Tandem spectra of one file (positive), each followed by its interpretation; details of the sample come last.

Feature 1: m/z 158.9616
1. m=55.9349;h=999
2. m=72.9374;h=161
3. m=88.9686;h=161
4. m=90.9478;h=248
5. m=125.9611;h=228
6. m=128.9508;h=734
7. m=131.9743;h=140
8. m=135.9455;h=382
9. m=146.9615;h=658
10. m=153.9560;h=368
Reads as inorganic or metal-containing ion. (p = 0.80). RT 0.0 min.

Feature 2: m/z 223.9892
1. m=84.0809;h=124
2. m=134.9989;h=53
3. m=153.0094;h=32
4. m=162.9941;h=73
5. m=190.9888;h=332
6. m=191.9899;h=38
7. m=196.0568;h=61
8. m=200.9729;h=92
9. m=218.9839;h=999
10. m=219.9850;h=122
Reads as metal adduct ion. (p = 0.58). RT 0.2 min.

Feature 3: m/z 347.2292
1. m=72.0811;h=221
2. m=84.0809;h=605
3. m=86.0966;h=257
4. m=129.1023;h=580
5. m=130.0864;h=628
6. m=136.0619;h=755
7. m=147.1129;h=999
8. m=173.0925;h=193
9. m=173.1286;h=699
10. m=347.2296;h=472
[M+H]+ of C15H30N4O5; a weak lead is serylisoleucyllysine, CCC(C)C(NC(=O)C(N)CO)C(=O)NC(CCCCN)C(=O)O or something close to it. (p = 0.52). RT 0.3 min.
Assigned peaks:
72.0811: C4H10N+
84.0809: C5H10N+
86.0966: C5H12N+
130.0864: C6H12NO2+
147.1129: C6H15N2O2+
173.0925: C7H13N2O3+ (C8H18N2O2 lost)
173.1286: C8H17N2O2+ (C7H14N2O3 lost)
347.2296: precursor
Possible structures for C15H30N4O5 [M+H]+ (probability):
isoleucylseryllysine, CCC(C)C(N)C(=O)NC(CO)C(=O)NC(CCCCN)C(=O)O: 13%
Leu-Ser-Lys, CC(C)CC(N)C(=O)NC(CO)C(=O)NC(CCCCN)C(=O)O: 9%
serylisoleucyllysine, CCC(C)C(NC(=O)C(N)CO)C(=O)NC(CCCCN)C(=O)O: 6%
serylleucyllysine, CC(C)CC(NC(=O)C(N)CO)C(=O)NC(CCCCN)C(=O)O: 5%
not listed: 67%

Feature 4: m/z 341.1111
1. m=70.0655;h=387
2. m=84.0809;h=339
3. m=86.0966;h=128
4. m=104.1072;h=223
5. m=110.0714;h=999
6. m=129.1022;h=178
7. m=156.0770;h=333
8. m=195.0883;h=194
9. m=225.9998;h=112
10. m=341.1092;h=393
Fragments with one fitting formula: 156.0770 C6H10N3O2+, 110.0714 C5H8N3+, 104.1072 C5H14NO+, 86.0966 C5H12N+, 84.0809 C5H10N+, 70.0655 C4H8N+. Often a marker: 110.0714 (histidine immonium), 104.1072 (choline), 84.0809 (lysine or pipecolate immonium); isomers are possible. No formula scored well. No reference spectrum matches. RT 0.3 min.

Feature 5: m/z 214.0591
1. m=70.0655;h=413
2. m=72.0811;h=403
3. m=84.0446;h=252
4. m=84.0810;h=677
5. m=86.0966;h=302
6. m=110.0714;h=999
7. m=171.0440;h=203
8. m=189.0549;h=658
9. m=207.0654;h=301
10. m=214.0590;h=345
[M+K]+ of C6H13N3O3; best candidate, uncertain: Citrulline, NC(=O)NCCCC(N)C(=O)O. (p = 0.55). RT 0.3 min.
Assigned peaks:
70.0655: C4H8N+ (C2H5KN2O3 lost)
72.0811: C4H10N+ (C2H3KN2O3 lost)
84.0446: C4H6NO+ (C2H7KN2O2 lost)
84.0810: C5H10N+ (CH3KN2O3 lost)
86.0966: C5H12N+ (CHKN2O3 lost)
110.0714: C5H8N3+ (CH5KO3 lost)
214.0590: precursor
Possible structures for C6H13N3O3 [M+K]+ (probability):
Citrulline, NC(=O)NCCCC(N)C(=O)O: 55%
not listed: 45%

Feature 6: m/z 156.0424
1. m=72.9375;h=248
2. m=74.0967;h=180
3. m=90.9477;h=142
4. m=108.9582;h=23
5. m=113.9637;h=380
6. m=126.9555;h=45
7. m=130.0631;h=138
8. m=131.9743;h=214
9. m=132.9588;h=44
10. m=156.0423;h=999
Reads as inorganic or metal-containing ion. A better scan would help confirm this. (p = 0.77). RT 0.1 min.

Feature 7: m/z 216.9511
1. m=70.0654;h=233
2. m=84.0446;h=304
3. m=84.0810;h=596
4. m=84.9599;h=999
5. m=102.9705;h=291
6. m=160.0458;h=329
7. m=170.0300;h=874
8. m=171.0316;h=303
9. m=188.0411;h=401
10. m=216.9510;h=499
Reads as inorganic or metal-containing ion. A better scan would help confirm this. (p = 0.78). RT 0.2 min.

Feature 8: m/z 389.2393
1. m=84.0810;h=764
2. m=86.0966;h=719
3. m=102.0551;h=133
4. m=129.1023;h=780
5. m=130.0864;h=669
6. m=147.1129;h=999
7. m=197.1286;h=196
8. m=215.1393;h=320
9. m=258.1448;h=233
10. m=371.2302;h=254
[M+H]+ of C17H32N4O6; a weak lead is glutamylleucyllysine, CC(C)CC(NC(=O)C(N)CCC(=O)O)C(=O)NC(CCCCN)C(=O)O or something close to it. (p = 0.52). RT 0.3 min.
Assigned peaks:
84.0810: C5H10N+
86.0966: C5H12N+
102.0551: C4H8NO2+
130.0864: C6H12NO2+
147.1129: C6H15N2O2+
197.1286: C10H17N2O2+ (C7H16N2O4 lost)
215.1393: C10H19N2O3+ (C7H14N2O3 lost)
258.1448: C11H20N3O4+ (C6H13NO2 lost)
371.2302: C17H31N4O5+ (H2O lost)
Possible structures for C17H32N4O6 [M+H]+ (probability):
glutamylleucyllysine, CC(C)CC(NC(=O)C(N)CCC(=O)O)C(=O)NC(CCCCN)C(=O)O: 21%
leucylglutamyllysine, CC(C)CC(N)C(=O)NC(CCC(=O)O)C(=O)NC(CCCCN)C(=O)O: 9%
glutamylisoleucyllysine, CCC(C)C(NC(=O)C(N)CCC(=O)O)C(=O)NC(CCCCN)C(=O)O: 6%
IEK, CCC(C)C(N)C(=O)NC(CCC(=O)O)C(=O)NC(CCCCN)C(=O)O: 4%
not listed: 60%

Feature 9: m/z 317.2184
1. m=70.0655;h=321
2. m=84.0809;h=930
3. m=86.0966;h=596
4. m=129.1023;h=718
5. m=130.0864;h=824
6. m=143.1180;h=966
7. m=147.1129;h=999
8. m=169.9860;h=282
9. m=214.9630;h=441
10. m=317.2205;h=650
[M+H]+ of C14H28N4O4; a weak lead is isoleucylglycyllysine, CCC(C)C(N)C(=O)NCC(=O)NC(CCCCN)C(=O)O or something close to it. Likely class: Polypeptides. (p = 0.51). RT 0.3 min.
Assigned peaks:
70.0655: C4H8N+
84.0809: C5H10N+
86.0966: C5H12N+
130.0864: C6H12NO2+ (C8H17N3O2 lost)
143.1180: C7H15N2O+ (C7H14N2O3 lost)
147.1129: C6H15N2O2+ (C8H14N2O2 lost)
317.2205: precursor
Possible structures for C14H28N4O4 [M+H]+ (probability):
leucylglycyllysine, CC(C)CC(N)C(=O)NCC(=O)NC(CCCCN)C(=O)O: 9%
isoleucylglycyllysine, CCC(C)C(N)C(=O)NCC(=O)NC(CCCCN)C(=O)O: 7%
glycylisoleucyllysine, CCC(C)C(NC(=O)CN)C(=O)NC(CCCCN)C(=O)O: 4%
not listed: 80%

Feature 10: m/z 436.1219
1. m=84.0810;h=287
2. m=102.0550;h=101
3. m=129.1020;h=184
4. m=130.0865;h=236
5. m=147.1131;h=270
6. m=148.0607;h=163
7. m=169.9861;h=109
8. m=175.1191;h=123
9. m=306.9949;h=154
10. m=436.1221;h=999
Fragments with one fitting formula: 148.0607 C5H10NO4+, 147.1131 C6H15N2O2+, 130.0865 C6H12NO2+, 102.0550 C4H8NO2+, 84.0810 C5H10N+. Often a marker: 84.0810 (lysine or pipecolate immonium); isomers are possible. No formula scored well. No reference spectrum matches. RT 0.3 min.

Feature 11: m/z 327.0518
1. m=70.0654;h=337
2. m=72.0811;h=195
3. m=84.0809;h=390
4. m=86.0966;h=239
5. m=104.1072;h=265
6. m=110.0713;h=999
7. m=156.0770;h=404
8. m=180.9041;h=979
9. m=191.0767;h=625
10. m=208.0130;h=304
Fragments with one fitting formula: 156.0770 C6H10N3O2+, 110.0713 C5H8N3+, 104.1072 C5H14NO+, 86.0966 C5H12N+, 84.0809 C5H10N+, 72.0811 C4H10N+, 70.0654 C4H8N+. Often a marker: 110.0713 (histidine immonium), 104.1072 (choline), 86.0966 (leucine or isoleucine immonium); isomers are possible. No formula scored well. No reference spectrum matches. RT 0.2 min.

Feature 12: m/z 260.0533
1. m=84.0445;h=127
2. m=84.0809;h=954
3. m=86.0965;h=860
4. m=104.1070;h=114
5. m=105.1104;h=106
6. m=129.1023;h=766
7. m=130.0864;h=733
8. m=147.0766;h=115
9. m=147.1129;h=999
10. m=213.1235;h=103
Best ion formula, uncertain: C6H15NO8P+. This spectrum alone may not be enough to confirm it. (p = 0.62). RT 0.3 min.
Assigned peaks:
84.0445: C4H6NO+ (C2H9O7P lost)
84.0809: C5H10N+ (CH5O8P lost)
86.0965: C5H12N+ (CH3O8P lost)
104.1070: C5H14NO+ (CHO7P lost)
130.0864: C6H12NO2+ (H3O6P lost)
Possible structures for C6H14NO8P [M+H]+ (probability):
glycero-3-phosphoserine, NC(COP(=O)(O)OCC(O)CO)C(=O)O: 39%
not listed: 61%

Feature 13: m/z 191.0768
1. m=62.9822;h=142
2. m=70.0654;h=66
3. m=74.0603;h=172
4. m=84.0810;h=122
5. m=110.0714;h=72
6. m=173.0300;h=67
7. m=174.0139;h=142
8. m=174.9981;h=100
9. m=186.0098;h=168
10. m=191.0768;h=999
No formula scored well. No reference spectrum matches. RT 0.3 min.

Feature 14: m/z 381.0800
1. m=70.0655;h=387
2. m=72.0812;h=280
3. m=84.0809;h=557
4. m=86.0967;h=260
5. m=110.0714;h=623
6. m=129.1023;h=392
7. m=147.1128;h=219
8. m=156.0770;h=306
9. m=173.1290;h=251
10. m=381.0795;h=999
Reads as inorganic or metal-containing ion. A better scan would help confirm this. (p = 0.76). RT 0.2 min.

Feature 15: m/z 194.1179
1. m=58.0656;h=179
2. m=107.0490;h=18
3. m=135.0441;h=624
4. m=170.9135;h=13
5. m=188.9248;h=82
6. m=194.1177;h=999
[M]+ of C11H16NO2; best candidate, uncertain: (4-carboxyphenyl)methyl-trimethylazanium, C[N+](C)(C)Cc1ccc(C(=O)O)cc1. (p = 0.57). RT 0.0 min.
Assigned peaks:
58.0656: C3H8N+ (C8H8O2 lost)
135.0441: C8H7O2+ (C3H9N lost)
194.1177: precursor
Possible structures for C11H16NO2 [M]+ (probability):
(4-carboxyphenyl)methyl-trimethylazanium, C[N+](C)(C)Cc1ccc(C(=O)O)cc1: 57%
(3-carboxyphenyl)methyl-trimethylazanium, C[N+](C)(C)Cc1cccc(C(=O)O)c1: 6%
not listed: 37%

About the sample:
Source: Mus musculus
Acquired on: Q Exactive
Sample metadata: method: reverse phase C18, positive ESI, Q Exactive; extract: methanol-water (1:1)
Study: ABX 3D Mouse Plates 1-16
MassIVE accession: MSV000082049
